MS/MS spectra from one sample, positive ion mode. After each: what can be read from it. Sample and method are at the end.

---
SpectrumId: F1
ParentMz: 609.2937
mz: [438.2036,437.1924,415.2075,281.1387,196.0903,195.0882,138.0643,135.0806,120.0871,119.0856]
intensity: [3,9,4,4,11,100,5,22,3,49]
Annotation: By mass alone: 135.0806 C9H11O+, 119.0856 C9H11+. No formula scored well. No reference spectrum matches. RT = 6.3 min

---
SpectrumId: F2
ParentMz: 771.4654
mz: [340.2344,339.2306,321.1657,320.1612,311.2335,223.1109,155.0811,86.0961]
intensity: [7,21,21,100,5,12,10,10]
assignment: [null,null,null,"C16H22N3O4+","C17H31N2O3+","C14H13N3+•","C7H11N2O2+","C5H12N+"]
Annotation: Best ion formula, uncertain: C40H63N6O9+. Confidence 0.60. RT = 6.6 min

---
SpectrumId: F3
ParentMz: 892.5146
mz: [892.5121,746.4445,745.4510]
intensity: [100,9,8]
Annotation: Best ion formula, uncertain: C45H71N7NaO10+. A better scan would help confirm this. Confidence 0.78. RT = 6.7 min

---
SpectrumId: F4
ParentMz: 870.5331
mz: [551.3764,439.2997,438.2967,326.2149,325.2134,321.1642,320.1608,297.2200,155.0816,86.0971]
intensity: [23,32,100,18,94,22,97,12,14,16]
assignment: ["C24H51N6O8+",null,null,null,null,null,null,"C19H27N3+•","C7H11N2O2+","C5H12N+"]
Annotation: Best ion formula, uncertain: C45H72N7O10+. Confidence 0.64. RT = 6.7 min

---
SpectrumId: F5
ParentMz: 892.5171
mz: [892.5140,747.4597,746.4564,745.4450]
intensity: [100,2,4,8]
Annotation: Best ion formula, uncertain: C45H71N7NaO10+. A better scan would help confirm this. Confidence 0.78. RT = 6.7 min

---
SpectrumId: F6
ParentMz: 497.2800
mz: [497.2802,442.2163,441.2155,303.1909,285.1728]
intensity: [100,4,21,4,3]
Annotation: Ion formula C32H37N2O3+; adduct and structure open. A better scan would help confirm this. RT = 8.2 min

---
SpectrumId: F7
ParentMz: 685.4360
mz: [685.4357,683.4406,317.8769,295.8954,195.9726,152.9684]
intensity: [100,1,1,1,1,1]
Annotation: Best ion formula, uncertain: C42H63NaO4P+. Another ion of the same compound would help confirm this. RT = 11.8 min

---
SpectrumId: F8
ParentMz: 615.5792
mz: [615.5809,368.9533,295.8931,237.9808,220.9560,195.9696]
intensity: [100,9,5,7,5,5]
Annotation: Likely inorganic or metal-containing ion. Confidence 0.80. RT = 11.9 min

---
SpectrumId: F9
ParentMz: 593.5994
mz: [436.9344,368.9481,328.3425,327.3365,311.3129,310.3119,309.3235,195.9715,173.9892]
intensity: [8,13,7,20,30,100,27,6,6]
assignment: [null,null,null,"C20H43N2O+",null,"C20H40NO+",null,null,null]
Annotation: [M+H]+ of C38H76N2O2; a weak lead is CCCCCCCCCCCCCCCCCC(=O)NCCNC(=O)CCCCCCCCCCCCCCCCC or something close to it. A better scan would help confirm this. Confidence 0.65. RT = 12.0 min.
Chance of each structure for C38H76N2O2 [M+H]+: CCCCCCCCCCCCCCCCCC(=O)NCCNC(=O)CCCCCCCCCCCCCCCCC 65% | other 35%

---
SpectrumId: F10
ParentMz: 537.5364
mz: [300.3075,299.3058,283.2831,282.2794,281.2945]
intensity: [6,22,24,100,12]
assignment: [null,"C18H39N2O+",null,"C18H36NO+","C18H37N2+"]
Annotation: [M+H]+ of C34H68N2O2; a weak lead is N-[2-(hexadecanoylamino)ethyl]hexadecanamide, CCCCCCCCCCCCCCCC(=O)NCCNC(=O)CCCCCCCCCCCCCCC or something close to it. Confidence 0.68. RT = 12.0 min.
Chance of each structure for C34H68N2O2 [M+H]+: N-[2-(hexadecanoylamino)ethyl]hexadecanamide, CCCCCCCCCCCCCCCC(=O)NCCNC(=O)CCCCCCCCCCCCCCC 68% | other 32%

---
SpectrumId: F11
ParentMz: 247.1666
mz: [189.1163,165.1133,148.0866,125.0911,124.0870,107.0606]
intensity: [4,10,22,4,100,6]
assignment: [null,"C8H13N4+ (loss of C4H6N2)","C8H10N3+ (loss of C4H9N3)",null,"C6H10N3+","C6H7N2+"]
Annotation: Best ion formula, uncertain: C12H19N6+. Confidence 0.74. RT = 13.2 min

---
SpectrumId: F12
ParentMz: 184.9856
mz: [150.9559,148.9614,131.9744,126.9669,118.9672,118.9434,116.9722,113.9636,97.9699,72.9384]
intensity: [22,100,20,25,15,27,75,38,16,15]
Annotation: Likely inorganic or metal-containing ion. Confidence 0.80. RT = 13.3 min

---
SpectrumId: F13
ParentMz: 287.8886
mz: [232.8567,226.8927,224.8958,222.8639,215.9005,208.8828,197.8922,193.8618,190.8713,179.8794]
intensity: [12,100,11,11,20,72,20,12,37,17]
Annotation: Likely inorganic or metal-containing ion. Confidence 0.80. RT = 13.3 min

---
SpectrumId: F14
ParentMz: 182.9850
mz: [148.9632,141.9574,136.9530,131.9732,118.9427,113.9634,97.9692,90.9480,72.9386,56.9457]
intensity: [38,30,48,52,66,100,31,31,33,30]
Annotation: Likely inorganic or metal-containing ion. Confidence 0.80. RT = 13.4 min

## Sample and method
Source given for the study: food metagenome
Mass spectrometer: maXis
Study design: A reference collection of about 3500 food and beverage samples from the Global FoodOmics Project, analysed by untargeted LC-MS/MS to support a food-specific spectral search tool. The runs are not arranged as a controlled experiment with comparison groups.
Material: food and beverage
Extract: ethanol
Method: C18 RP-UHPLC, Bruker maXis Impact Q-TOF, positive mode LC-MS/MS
Dataset: Global Foodomics dataset 3500
Accession: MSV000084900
